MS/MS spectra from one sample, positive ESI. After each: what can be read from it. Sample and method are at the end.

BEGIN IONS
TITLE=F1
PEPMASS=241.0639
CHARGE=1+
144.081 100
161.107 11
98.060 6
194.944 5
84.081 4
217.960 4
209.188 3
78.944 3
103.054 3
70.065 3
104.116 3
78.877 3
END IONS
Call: Likely 2-(1H-indol-3-yl)ethylsulfamic acid, O=S(=O)(O)NCCc1c[nH]c2ccccc12 (C10H12N2O3S, [M+H]+). RT = 47 s.
Assigned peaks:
m/z 161.107 C10H13N2+ (*NCCc1c[nH]c2ccccc12)
m/z 144.081 C10H10N+ (*CCc1c[nH]c2ccccc12)
m/z 98.060 C5H8NO+ loss of C5H5NO2S
Chance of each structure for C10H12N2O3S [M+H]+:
2-(1H-indol-3-yl)ethylsulfamic acid, O=S(=O)(O)NCCc1c[nH]c2ccccc12: 0.73
not listed: 0.27

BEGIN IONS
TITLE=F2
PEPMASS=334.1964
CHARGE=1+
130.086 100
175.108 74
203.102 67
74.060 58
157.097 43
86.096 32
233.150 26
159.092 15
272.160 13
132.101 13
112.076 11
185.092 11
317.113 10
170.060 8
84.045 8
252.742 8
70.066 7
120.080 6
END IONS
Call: [M+H]+ of C14H27N3O6; a weak lead is Thr-Thr-Leu, CC(C)CC(NC(=O)C(NC(=O)C(N)C(C)O)C(C)O)C(=O)O or something close to it. Class: Polypeptides. RT = 53 s.
Assigned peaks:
m/z 272.160 C12H22N3O4+ loss of C2H6O2
m/z 233.150 C10H21N2O4+ loss of C4H7NO2
m/z 203.102 C8H15N2O4+ loss of C6H13NO2
m/z 185.092 C8H13N2O3+ loss of C6H15NO3
m/z 175.108 C7H15N2O3+ loss of C7H13NO3
m/z 170.060 C11H8NO+ loss of C3H20N2O5
m/z 159.092 C10H11N2+ loss of C4H17NO6
m/z 157.097 C7H13N2O2+ loss of C7H15NO4
m/z 132.101 C6H14NO2+
m/z 130.086 C6H12NO2+
m/z 112.076 C6H10NO+
m/z 86.096 C5H12N+
m/z 84.045 C4H6NO+
m/z 74.060 C3H8NO+
m/z 70.066 C4H8N+
Chance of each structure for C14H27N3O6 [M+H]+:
Thr-Thr-Leu, CC(C)CC(NC(=O)C(NC(=O)C(N)C(C)O)C(C)O)C(=O)O: 0.15
Thr-Thr-Ile, CCC(C)C(NC(=O)C(NC(=O)C(N)C(C)O)C(C)O)C(=O)O: 0.11
not listed: 0.74

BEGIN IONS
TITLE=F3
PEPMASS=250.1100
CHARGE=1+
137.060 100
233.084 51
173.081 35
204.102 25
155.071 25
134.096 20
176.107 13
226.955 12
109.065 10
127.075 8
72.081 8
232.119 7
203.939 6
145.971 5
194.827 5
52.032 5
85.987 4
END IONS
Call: C10H20NO4S+; most likely C10H16O4S as [M+NH4]+. No structure assigned. RT = 57 s.
Assigned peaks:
m/z 233.084 C10H17O4S+ loss of NH3
m/z 173.081 C8H13O4+ loss of C2H7NS
m/z 155.071 C8H11O3+ loss of C2H9NOS
m/z 137.060 C8H9O2+ loss of C2H11NO2S
m/z 127.075 C7H11O2+ loss of C3H9NO2S
m/z 109.065 C7H9O+ loss of C3H11NO3S

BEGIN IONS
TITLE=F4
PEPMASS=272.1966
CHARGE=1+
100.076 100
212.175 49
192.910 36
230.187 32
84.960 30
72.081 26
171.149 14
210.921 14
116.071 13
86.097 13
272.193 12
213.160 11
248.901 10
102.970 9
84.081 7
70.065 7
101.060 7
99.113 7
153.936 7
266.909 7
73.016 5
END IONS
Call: [M+H]+ of C13H25N3O3; best candidate, uncertain: N-[4-[3-acetamidopropyl(acetyl)amino]butyl]acetamide, CC(=O)NCCCCN(CCCNC(C)=O)C(C)=O. Class: Carboxylic acids and derivatives. RT = 58 s.
Assigned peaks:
m/z 230.187 C11H24N3O2+ loss of C2H2O
m/z 213.160 C11H21N2O2+ loss of C2H5NO
m/z 212.175 C11H22N3O+ loss of C2H4O2
m/z 171.149 C9H19N2O+ loss of C4H7NO2
m/z 116.071 C5H10NO2+ loss of C8H16N2O
m/z 101.060 C5H9O2+ loss of C8H17N3O
m/z 100.076 C5H10NO+ loss of C8H16N2O2
m/z 86.097 C5H12N+ loss of C8H14N2O3
m/z 84.081 C5H10N+ loss of C8H16N2O3
m/z 72.081 C4H10N+
m/z 70.065 C4H8N+
Chance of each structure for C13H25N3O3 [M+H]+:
N-[4-[3-acetamidopropyl(acetyl)amino]butyl]acetamide, CC(=O)NCCCCN(CCCNC(C)=O)C(C)=O: 0.54
not listed: 0.46

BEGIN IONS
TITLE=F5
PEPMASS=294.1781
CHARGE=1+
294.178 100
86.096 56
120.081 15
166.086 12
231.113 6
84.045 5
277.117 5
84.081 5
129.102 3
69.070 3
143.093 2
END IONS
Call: [M+Na]+ of C13H25N3O3; best candidate, uncertain: N-[4-[3-acetamidopropyl(acetyl)amino]butyl]acetamide, CC(=O)NCCCCN(CCCNC(C)=O)C(C)=O. Class: Carboxylic acids and derivatives. Another ion of the same compound would help confirm this. RT = 61 s.
Assigned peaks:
m/z 294.178 C13H25N3NaO3+ (precursor)
m/z 166.086 C9H12NO2+ loss of C4H13N2NaO
m/z 129.102 C6H13N2O+ loss of C7H12NNaO2
m/z 120.081 C8H10N+ loss of C5H15N2NaO3
m/z 86.096 C5H12N+
m/z 84.081 C5H10N+
m/z 84.045 C4H6NO+
m/z 69.070 C5H9+

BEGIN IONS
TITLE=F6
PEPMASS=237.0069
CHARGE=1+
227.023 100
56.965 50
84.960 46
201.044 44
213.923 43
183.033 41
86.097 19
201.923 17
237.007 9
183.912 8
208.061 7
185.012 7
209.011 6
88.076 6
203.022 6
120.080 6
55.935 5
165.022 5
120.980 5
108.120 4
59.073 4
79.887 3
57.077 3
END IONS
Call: Likely calcium adduct ion: CaC9H9O5+. RT = 81 s

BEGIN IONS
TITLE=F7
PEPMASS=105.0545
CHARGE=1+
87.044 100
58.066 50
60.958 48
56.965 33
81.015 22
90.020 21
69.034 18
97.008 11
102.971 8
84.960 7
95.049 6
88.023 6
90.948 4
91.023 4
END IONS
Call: C4H9O3+; most likely C4H8O3 as [M+H]+. No structure assigned. Some main peaks are unassigned, so the spectrum may be mixed. RT = 94 s

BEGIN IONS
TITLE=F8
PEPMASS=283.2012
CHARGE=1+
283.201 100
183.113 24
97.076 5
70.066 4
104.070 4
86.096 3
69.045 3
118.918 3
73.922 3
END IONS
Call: Best ion formula, uncertain: C15H27N2O3+. A better scan would help confirm this. RT = 125 s.
Assigned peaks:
m/z 283.201 C15H27N2O3+ (precursor)
m/z 183.113 C9H15N2O2+ loss of C6H12O
m/z 104.070 C4H10NO2+ loss of C11H17NO
m/z 97.076 C5H9N2+ loss of C10H18O3
m/z 86.096 C5H12N+ loss of C10H15NO3
m/z 70.066 C4H8N+
m/z 69.045 C3H5N2+

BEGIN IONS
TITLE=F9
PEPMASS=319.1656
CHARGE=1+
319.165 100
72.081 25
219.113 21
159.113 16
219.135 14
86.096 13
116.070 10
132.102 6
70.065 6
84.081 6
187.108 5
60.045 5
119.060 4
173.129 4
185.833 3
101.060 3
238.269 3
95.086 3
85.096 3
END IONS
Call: Formula candidates: C17H23N2O4+ 0.70. Under C17H23N2O4+: fragment formulas: 219.135 C9H19N2O4+, 219.113 C12H15N2O2+, 187.108 C8H15N2O3+, 173.129 C8H17N2O2+, 159.113 C7H15N2O2+, 132.102 C6H14NO2+, 119.060 C7H7N2+, 116.070 C5H10NO2+, 101.060 C5H9O2+, 95.086 C7H11+, 86.096 C5H12N+, 84.081 C5H10N+, 72.081 C4H10N+, 70.065 C4H8N+, 60.045 C2H6NO+. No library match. RT = 134 s

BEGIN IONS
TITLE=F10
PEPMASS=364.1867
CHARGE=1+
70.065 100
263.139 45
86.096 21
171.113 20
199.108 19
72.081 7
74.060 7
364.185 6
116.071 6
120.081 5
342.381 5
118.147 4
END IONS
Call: Likely Thr-Pro-Phe, CC(O)C(N)C(=O)N1CCCC1C(=O)NC(Cc1ccccc1)C(=O)O or a close isomer (C18H25N3O5, [M+H]+). RT = 135 s.
Assigned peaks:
m/z 364.185 C18H26N3O5+ (precursor)
m/z 263.139 C14H19N2O3+ loss of C4H7NO2
m/z 199.108 C9H15N2O3+ loss of C9H11NO2
m/z 171.113 C8H15N2O2+ loss of C10H11NO3
m/z 120.081 C8H10N+
m/z 116.071 C5H10NO2+
m/z 86.096 C5H12N+
m/z 74.060 C3H8NO+
m/z 72.081 C4H10N+
m/z 70.065 C4H8N+
Chance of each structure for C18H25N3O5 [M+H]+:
Thr-Pro-Phe, CC(O)C(N)C(=O)N1CCCC1C(=O)NC(Cc1ccccc1)C(=O)O: 0.73
not listed: 0.27

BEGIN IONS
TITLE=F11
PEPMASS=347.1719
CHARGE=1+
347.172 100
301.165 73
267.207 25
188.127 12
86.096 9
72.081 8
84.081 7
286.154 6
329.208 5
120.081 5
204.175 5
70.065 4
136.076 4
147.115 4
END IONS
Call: Mass differences fit HPO3 to 267.207. Small ions: 136.076 C8H10NO+, 120.081 C8H10N+, 86.096 C5H12N+, 84.081 C5H10N+, 72.081 C4H10N+, 70.065 C4H8N+. Formula: undetermined. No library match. RT = 137 s

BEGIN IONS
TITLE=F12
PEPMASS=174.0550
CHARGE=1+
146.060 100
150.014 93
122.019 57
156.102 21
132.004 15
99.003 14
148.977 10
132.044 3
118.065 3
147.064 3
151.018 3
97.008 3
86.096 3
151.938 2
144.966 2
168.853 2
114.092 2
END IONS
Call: C10H8NO2+; most likely C10H7NO2 as [M+H]+. No structure assigned. Some main peaks are unassigned, so the spectrum may be mixed. RT = 138 s

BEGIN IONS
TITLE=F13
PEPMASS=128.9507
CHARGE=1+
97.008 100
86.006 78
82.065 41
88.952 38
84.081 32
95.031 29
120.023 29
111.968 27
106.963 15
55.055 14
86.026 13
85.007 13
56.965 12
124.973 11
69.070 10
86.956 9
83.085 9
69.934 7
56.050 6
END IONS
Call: Formula: undetermined. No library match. RT = 150 s

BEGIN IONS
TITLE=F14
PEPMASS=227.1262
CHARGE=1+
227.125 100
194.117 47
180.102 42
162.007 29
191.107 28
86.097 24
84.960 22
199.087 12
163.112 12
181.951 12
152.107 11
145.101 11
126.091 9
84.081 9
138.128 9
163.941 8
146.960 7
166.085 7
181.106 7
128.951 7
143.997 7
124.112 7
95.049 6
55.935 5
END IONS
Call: Small ions: 152.107 C9H14NO+, 124.112 C8H14N+, 86.097 C5H12N+, 84.081 C5H10N+. Often a marker: 86.097 (leucine or isoleucine immonium), 84.081 (lysine or pipecolate immonium); isomers are possible. Formula: undetermined. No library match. RT = 157 s

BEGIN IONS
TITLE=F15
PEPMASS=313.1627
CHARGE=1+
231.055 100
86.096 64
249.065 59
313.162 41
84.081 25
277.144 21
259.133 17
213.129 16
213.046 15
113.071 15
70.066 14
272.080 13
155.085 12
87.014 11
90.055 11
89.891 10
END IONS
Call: Small ions: 155.085 C12H11+, 113.071 C5H9N2O+, 90.055 C3H8NO2+, 86.096 C5H12N+, 84.081 C5H10N+, 70.066 C4H8N+. Often a marker: 86.096 (leucine or isoleucine immonium), 84.081 (lysine or pipecolate immonium); isomers are possible. Formula: undetermined. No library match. RT = 158 s

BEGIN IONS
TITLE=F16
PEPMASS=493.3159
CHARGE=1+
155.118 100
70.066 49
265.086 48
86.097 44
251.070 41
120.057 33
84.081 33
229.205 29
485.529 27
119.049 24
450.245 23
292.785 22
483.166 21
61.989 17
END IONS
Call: Small ions: 155.118 C8H15N2O+, 86.097 C5H12N+, 84.081 C5H10N+, 70.066 C4H8N+. Often a marker: 86.097 (leucine or isoleucine immonium), 84.081 (lysine or pipecolate immonium), 70.066 (proline immonium); isomers are possible. Formula: undetermined. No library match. RT = 161 s

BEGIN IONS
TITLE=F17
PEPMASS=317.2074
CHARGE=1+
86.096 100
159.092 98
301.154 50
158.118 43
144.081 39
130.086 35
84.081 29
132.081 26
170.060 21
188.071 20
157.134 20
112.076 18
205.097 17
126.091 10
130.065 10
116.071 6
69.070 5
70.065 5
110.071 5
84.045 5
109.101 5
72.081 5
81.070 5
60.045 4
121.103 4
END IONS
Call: C15H29N2O5+; most likely C15H28N2O5 as [M+H]+. No structure assigned. Class: Carboxylic acids and derivatives. A better scan would help confirm this. RT = 167 s.
Assigned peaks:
m/z 170.060 C11H8NO+ loss of C4H21NO4
m/z 159.092 C10H11N2+ loss of C5H18O5
m/z 158.118 C8H16NO2+ loss of C7H13NO3
m/z 157.134 C8H17N2O+ loss of C7H12O4
m/z 144.081 C10H10N+ loss of C5H19NO5
m/z 132.081 C9H10N+ loss of C6H19NO5
m/z 130.086 C6H12NO2+ loss of C9H17NO3
m/z 130.065 C9H8N+ loss of C6H21NO5
m/z 126.091 C7H12NO+ loss of C8H17NO4
m/z 116.071 C5H10NO2+
m/z 112.076 C6H10NO+
m/z 109.101 C8H13+
m/z 86.096 C5H12N+
m/z 84.081 C5H10N+
m/z 84.045 C4H6NO+
m/z 81.070 C6H9+
m/z 72.081 C4H10N+
m/z 70.065 C4H8N+
m/z 69.070 C5H9+
m/z 60.045 C2H6NO+

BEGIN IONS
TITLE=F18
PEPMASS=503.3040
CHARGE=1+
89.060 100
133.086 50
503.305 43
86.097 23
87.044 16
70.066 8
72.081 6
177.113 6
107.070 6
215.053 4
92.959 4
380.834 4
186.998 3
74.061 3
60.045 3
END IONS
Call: Small ions: 107.070 C4H11O3+, 89.060 C4H9O2+, 87.044 C4H7O2+, 86.097 C5H12N+, 72.081 C4H10N+, 70.066 C4H8N+. Often a marker: 89.060 (polyethylene glycol unit), 86.097 (leucine or isoleucine immonium); isomers are possible. Formula: undetermined. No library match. RT = 170 s

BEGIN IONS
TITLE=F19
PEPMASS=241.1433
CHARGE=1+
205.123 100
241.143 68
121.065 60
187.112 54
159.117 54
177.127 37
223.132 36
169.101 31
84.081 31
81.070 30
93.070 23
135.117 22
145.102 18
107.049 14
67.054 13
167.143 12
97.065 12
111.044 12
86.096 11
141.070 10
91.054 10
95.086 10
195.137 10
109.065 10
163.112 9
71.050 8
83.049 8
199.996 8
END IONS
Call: Mass differences fit H2O to 223.132, 2 H2O to 205.123, 3 H2O to 187.112, CH2O2 + H2O to 177.127. Small ions: 167.143 C11H19O+, 163.112 C11H15O+, 135.117 C10H15+, 121.065 C8H9O+, 109.065 C7H9O+, 107.049 C7H7O+, 95.086 C7H11+, 93.070 C7H9+, 91.054 C7H7+, 86.096 C5H12N+, 84.081 C5H10N+, 83.049 C5H7O+, 81.070 C6H9+, 71.050 C4H7O+, 67.054 C5H7+. Often a marker: 84.081 (lysine or pipecolate immonium); isomers are possible. Formula: undetermined. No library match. RT = 177 s

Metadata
Organism or sample type: Rattus norvegicus
Mass spectrometer: maXis
Material: feces
Method: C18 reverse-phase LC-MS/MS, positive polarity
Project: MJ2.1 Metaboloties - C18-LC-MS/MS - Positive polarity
